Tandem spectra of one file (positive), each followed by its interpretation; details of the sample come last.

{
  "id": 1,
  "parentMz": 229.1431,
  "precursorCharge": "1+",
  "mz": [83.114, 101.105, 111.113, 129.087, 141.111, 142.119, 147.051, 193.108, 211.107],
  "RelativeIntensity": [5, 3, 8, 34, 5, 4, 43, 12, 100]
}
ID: Tentative composition C12H21O4+. This scan alone may not settle the call. Much of the strong signal is not assigned to this ion. Eluted at 6.6 min.

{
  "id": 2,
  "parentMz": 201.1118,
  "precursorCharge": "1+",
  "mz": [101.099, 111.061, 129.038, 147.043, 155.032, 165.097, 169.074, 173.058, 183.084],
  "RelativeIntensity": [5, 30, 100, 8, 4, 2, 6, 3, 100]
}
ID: Tentative composition C10H17O4+. This scan alone may not settle the call. Much of the strong signal is not assigned to this ion. Eluted at 6.6 min.

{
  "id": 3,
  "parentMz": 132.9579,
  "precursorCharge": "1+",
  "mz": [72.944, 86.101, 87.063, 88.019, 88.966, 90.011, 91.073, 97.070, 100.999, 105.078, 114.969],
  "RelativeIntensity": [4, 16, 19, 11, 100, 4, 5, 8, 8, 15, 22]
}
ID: Reads as inorganic or metal-containing ion. This scan alone may not settle the call. Eluted at 6.6 min.

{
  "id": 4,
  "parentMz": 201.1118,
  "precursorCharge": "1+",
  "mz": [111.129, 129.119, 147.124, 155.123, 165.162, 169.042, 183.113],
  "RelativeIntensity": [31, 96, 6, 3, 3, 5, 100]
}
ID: Tentative composition C10H17O4+. This scan alone may not settle the call. Much of the strong signal is not assigned to this ion. Eluted at 6.6 min.

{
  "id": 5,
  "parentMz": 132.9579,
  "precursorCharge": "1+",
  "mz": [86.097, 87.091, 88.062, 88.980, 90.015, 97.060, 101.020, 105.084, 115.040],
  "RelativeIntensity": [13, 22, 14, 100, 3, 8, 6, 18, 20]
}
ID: Reads as inorganic or metal-containing ion. This scan alone may not settle the call. Eluted at 6.6 min.

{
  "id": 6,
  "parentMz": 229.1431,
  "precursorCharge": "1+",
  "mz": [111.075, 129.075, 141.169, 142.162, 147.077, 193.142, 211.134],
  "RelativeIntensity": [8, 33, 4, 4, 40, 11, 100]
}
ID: Tentative composition C12H21O4+. This scan alone may not settle the call. Eluted at 6.6 min.
Peaks: m/z 211.134 C12H19O3+ loss of H2O

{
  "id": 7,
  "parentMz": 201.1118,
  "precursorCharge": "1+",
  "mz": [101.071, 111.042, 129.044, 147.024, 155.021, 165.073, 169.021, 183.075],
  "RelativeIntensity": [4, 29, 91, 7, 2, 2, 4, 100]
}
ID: Tentative composition C10H17O4+. This scan alone may not settle the call. Much of the strong signal is not assigned to this ion. Eluted at 6.6 min.

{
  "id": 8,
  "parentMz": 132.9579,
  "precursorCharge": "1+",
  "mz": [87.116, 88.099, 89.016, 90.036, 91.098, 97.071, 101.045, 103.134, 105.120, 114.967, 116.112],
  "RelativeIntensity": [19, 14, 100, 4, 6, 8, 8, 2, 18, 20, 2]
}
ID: Reads as inorganic or metal-containing ion. This scan alone may not settle the call. Eluted at 6.6 min.

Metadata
Sample origin: Homo sapiens
Mass spectrometer: LTQ Orbitrap Velos (Thermo Scientific)
Sample metadata: material: maternal plasma
Title: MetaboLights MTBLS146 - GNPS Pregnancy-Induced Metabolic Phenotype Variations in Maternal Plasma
Tags: Homo sapiens
Repository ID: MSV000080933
